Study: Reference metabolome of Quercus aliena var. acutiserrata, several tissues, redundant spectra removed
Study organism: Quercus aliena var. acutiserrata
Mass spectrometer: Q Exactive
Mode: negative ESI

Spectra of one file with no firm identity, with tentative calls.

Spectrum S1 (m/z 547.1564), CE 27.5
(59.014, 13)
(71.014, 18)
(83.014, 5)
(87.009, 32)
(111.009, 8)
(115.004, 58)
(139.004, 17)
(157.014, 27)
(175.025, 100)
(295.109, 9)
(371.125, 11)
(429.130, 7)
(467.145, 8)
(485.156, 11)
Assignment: Ion formula probably C25H27N2O12-. Estimated probability 0.71.
Peak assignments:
- 59.014 = C2H3O2-
- 71.014 = C3H3O2-
- 83.014 = C4H3O2-
- 87.009 = C3H3O3-
- 111.009 = C5H3O3-
- 115.004 = C4H3O4-
- 157.014 = C6H5O5-
- 175.025 = C6H7O6-
- 295.109 = C17H15N2O3-
- 371.125 = C19H19N2O6-
- 429.130 = C21H21N2O8-
- 467.145 = C24H23N2O8-
- 485.156 = C24H25N2O9-

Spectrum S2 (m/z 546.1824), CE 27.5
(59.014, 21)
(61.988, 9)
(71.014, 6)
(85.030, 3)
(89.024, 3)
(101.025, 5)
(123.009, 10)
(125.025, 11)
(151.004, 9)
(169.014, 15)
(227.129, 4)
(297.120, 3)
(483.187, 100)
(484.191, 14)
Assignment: Ion formula probably C23H32NO14-.

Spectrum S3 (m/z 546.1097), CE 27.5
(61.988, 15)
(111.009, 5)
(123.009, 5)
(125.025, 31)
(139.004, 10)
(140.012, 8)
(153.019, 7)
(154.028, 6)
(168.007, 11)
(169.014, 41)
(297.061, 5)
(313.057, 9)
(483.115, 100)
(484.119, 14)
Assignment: Ion formula probably C21H24NO16-.

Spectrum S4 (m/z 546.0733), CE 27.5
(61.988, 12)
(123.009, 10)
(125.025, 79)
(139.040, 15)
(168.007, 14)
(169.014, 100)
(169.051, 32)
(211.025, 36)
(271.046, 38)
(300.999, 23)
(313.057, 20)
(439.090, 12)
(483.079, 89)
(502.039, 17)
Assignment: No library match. Tentative formulas, best first: C20H20NO17- 0.89. Assuming C20H20NO17-: main product ions: 439.090 C19H19O12-, 313.057 C13H13O9-, 271.046 C11H11O8-, 211.025 C9H7O6-, 169.051 C8H9O4-, 169.014 C7H5O5-, 139.040 C7H7O3-, 125.025 C6H5O3-.

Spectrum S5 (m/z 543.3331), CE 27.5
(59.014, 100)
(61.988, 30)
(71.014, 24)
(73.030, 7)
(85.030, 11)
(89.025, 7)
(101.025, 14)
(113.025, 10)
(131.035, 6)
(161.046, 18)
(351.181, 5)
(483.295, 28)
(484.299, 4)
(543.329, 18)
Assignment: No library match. No formula scored well. Low-mass fragments fit 161.046 C6H9O5-, 131.035 C5H7O4-, 113.025 C5H5O3-, 101.025 C4H5O3-, 89.025 C3H5O3-, 85.030 C4H5O2-, 73.030 C3H5O2-, 71.014 C3H3O2-, 59.014 C2H3O2-. Commonly read as 161.046 (hexose fragment), though other structures fit.

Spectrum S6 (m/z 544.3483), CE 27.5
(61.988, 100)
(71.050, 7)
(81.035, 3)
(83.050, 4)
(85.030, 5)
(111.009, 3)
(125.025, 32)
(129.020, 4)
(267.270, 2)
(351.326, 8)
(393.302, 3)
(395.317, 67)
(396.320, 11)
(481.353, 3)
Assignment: Ion formula probably C28H50NO9-. Estimated probability 0.61.
Peak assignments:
- 71.050 = C4H7O-
- 85.030 = C4H5O2-
- 125.025 = C6H5O3-
- 129.020 = C5H5O4-
- 351.326 = C23H43O2-
- 395.317 = C24H43O4-

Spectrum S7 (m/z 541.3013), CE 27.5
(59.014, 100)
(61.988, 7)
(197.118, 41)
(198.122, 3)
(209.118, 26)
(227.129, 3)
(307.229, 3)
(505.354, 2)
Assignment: Ion formula probably C28H45O10-. Estimated probability 0.81.
Peak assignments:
- 59.014 = C2H3O2-
- 197.118 = C11H17O3-
- 209.118 = C12H17O3-

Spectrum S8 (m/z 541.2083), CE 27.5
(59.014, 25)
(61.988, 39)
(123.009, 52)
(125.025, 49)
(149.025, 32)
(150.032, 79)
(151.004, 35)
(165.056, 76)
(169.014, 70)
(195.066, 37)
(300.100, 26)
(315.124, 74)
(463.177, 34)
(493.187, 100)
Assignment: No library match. Tentative formulas, best first: C29H33O10- 0.52. Assuming C29H33O10-: fragments: 493.187 C28H29O8-, 463.177 C27H27O7-, 315.124 C18H19O5-, 195.066 C10H11O4-, 169.014 C7H5O5-, 165.056 C9H9O3-, 149.025 C8H5O3-, 125.025 C6H5O3-, 59.014 C2H3O2-.

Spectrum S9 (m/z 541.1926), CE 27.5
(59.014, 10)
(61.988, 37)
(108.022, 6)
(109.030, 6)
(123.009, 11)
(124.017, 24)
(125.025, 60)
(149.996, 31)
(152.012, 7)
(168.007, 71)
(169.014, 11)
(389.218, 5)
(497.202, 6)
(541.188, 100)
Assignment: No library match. No formula scored well. Low-mass fragments fit 125.025 C6H5O3-, 109.030 C6H5O2-, 59.014 C2H3O2-.

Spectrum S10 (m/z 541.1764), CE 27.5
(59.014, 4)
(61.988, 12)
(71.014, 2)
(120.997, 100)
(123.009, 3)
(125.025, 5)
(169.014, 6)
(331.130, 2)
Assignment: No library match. Tentative formulas, best first: C26H29N4O7S- 0.09. Low-mass fragments fit 125.025 C6H5O3-.

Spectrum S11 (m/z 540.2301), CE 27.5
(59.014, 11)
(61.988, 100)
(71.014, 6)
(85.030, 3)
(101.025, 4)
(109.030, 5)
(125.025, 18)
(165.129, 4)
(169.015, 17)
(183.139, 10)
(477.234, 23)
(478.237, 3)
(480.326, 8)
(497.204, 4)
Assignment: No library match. Tentative formulas, best first: C22H38NO14- 0.76. Assuming C22H38NO14-: peaks explained: 183.139 C11H19O2-, 169.015 C7H5O5-, 165.129 C11H17O-, 125.025 C6H5O3-, 109.030 C6H5O2-, 101.025 C4H5O3-, 71.014 C3H3O2-, 59.014 C2H3O2-.

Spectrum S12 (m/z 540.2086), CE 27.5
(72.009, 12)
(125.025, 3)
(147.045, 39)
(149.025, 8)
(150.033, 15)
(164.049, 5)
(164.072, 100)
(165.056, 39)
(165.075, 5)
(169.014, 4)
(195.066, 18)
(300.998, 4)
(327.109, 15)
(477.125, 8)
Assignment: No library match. Tentative formulas, best first: C25H34NO12- 0.88. Assuming C25H34NO12-: peaks explained: 327.109 C15H19O8-, 195.066 C10H11O4-, 165.056 C9H9O3-, 164.072 C9H10NO2-, 149.025 C8H5O3-, 147.045 C9H7O2-, 72.009 C2H2NO2-.

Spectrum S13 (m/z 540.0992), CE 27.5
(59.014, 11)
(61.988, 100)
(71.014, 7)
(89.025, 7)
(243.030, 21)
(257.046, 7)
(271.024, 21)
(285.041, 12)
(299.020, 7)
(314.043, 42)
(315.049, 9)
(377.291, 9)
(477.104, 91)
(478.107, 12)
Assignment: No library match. No formula scored well. Low-mass fragments fit 89.025 C3H5O3-, 71.014 C3H3O2-, 59.014 C2H3O2-.

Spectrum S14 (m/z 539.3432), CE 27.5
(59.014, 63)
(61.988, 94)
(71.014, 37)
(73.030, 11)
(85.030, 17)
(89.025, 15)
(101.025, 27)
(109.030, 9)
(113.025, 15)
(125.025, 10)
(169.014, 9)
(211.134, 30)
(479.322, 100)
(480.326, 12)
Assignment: Ion formula probably C26H51O11-. Estimated probability 0.79.
Peak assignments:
- 59.014 = C2H3O2-
- 71.014 = C3H3O2-
- 73.030 = C3H5O2-
- 85.030 = C4H5O2-
- 89.025 = C3H5O3-
- 101.025 = C4H5O3-
- 109.030 = C6H5O2-
- 113.025 = C5H5O3-
- 125.025 = C6H5O3-
- 169.014 = C7H5O5-
- 211.134 = C12H19O3-
- 479.322 = C24H47O9-

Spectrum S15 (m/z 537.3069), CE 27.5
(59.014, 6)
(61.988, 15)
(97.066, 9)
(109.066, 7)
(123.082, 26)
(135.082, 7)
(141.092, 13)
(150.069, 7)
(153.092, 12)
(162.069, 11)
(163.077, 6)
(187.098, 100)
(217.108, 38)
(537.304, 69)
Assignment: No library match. Tentative formulas, best first: C29H45O9- 0.81; C30H41N4O5- 0.17. Assuming C29H45O9-: assigned ions: 217.108 C10H17O5-, 187.098 C9H15O4-, 163.077 C10H11O2-, 153.092 C9H13O2-, 141.092 C8H13O2-, 135.082 C9H11O-, 123.082 C8H11O-, 109.066 C7H9O-, 97.066 C6H9O-, 59.014 C2H3O2-.

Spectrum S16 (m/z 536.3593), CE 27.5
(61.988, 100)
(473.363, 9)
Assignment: Ion formula probably C30H50NO7-. Estimated probability 0.81.

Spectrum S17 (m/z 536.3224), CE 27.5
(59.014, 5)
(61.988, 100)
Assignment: Ion formula probably C29H46NO8-. Estimated probability 0.81.
Peak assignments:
- 59.014 = C2H3O2-

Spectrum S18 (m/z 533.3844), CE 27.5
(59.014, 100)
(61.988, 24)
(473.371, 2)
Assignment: Ion formula probably C32H53O6-. Estimated probability 0.53.
Peak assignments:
- 59.014 = C2H3O2-

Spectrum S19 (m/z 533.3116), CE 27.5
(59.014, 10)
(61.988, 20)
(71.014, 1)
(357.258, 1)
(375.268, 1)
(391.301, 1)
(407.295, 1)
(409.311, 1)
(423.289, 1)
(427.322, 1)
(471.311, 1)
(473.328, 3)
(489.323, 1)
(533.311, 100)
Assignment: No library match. No formula scored well. Low-mass fragments fit 71.014 C3H3O2-, 59.014 C2H3O2-.

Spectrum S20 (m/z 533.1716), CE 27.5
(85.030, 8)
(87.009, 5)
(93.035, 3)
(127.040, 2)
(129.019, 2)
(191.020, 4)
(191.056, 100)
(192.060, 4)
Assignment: Ion formula probably C19H33O17-. Estimated probability 0.82.
Peak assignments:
- 85.030 = C4H5O2-
- 87.009 = C3H3O3-
- 191.056 = C7H11O6-

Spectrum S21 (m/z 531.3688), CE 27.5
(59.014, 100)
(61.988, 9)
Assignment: Ion formula probably C32H51O6-. Estimated probability 0.89.
Peak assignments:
- 59.014 = C2H3O2-

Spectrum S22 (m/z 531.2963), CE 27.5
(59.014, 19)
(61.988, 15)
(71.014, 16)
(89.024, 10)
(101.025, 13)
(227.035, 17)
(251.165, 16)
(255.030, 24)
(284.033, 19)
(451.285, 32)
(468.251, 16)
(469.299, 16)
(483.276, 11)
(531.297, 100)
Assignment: Ion formula probably C30H43O8-. Estimated probability 0.83.
Peak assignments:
- 59.014 = C2H3O2-
- 71.014 = C3H3O2-
- 89.024 = C3H5O3-
- 101.025 = C4H5O3-
- 227.035 = C13H7O4-
- 251.165 = C15H23O3-
- 284.033 = C15H8O6-•
- 451.285 = C29H39O4-
- 468.251 = C28H36O6-•
- 483.276 = C29H39O6-
- 531.297 = C30H43O8- (precursor)

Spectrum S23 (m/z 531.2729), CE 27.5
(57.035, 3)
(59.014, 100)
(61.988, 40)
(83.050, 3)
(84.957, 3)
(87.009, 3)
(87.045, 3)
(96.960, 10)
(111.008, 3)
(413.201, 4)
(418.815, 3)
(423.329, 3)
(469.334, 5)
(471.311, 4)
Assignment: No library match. Tentative formulas, best first: C25H43N2O8S- 0.30. Low-mass fragments fit 59.014 C2H3O2-.

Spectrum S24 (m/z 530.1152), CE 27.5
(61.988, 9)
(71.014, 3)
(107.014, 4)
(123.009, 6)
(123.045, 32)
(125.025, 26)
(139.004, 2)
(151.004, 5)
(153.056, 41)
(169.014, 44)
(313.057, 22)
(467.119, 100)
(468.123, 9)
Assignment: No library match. Tentative formulas, best first: C25H25ClN3O6S- 0.11. Low-mass fragments fit 153.056 C8H9O3-, 125.025 C6H5O3-, 123.045 C7H7O2-.

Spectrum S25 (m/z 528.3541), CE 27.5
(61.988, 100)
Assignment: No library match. Tentative formulas, best first: C28H50NO8- 0.57.

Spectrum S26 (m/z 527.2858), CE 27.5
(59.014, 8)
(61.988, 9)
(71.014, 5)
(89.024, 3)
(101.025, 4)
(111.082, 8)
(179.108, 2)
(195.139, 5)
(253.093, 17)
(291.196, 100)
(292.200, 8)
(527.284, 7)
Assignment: Ion C27H43O10-, likely [M-H]- of C27H44O10; structure open. Class: Fatty Acyls. Estimated probability 0.86.
Peak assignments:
- 59.014 = C2H3O2-
- 71.014 = C3H3O2-
- 111.082 = C7H11O-
- 195.139 = C12H19O2-
- 253.093 = C9H17O8-
- 291.196 = C18H27O3-
- 527.284 = C27H43O10- (precursor)

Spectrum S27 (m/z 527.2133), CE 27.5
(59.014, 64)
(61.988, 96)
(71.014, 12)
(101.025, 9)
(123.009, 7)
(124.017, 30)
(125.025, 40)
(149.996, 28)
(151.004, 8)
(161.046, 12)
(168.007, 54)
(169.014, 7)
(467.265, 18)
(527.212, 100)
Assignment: The ion is C25H35O12-. Estimated probability 0.97.
Peak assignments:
- 59.014 = C2H3O2-
- 71.014 = C3H3O2-
- 101.025 = C4H5O3-
- 124.017 = C6H4O3-•
- 125.025 = C6H5O3-
- 161.046 = C6H9O5-
- 168.007 = C7H4O5-•
- 169.014 = C7H5O5-
- 527.212 = C25H35O12- (precursor)

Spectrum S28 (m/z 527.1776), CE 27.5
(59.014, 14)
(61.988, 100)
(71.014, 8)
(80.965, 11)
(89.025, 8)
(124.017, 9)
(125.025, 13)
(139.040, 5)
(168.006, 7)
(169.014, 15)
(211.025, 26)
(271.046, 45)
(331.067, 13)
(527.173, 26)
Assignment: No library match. Tentative formulas, best first: C25H27N4O9- 0.52. Assuming C25H27N4O9-: peaks explained: 271.046 C11H11O8-, 211.025 C9H7O6-, 169.014 C7H5O5-, 139.040 C7H7O3-, 125.025 C6H5O3-, 89.025 C3H5O3-, 71.014 C3H3O2-, 59.014 C2H3O2-.

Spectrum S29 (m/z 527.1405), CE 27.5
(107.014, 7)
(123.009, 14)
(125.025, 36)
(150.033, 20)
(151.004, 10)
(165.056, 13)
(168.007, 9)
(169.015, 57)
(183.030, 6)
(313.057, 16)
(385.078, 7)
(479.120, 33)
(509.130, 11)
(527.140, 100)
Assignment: [M-H]- of C23H28O14; a weak lead is COc1cc(C(O)C(CO)OC2OC(COC(=O)c3cc(O)c(O)c(O)c3)C(O)C(O)C2O)ccc1O or something close to it. Estimated probability 0.51.
Peak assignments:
- 125.025 = C6H5O3-
- 150.033 = C8H6O3-•
- 165.056 = C9H9O3-
- 168.007 = C7H4O5-•
- 169.015 = C7H5O5-
- 183.030 = C8H7O5-
- 313.057 = C13H13O9-
- 385.078 = C16H17O11-
- 479.120 = C22H23O12-
- 509.130 = C23H25O13-
- 527.140 = C23H27O14- (precursor)
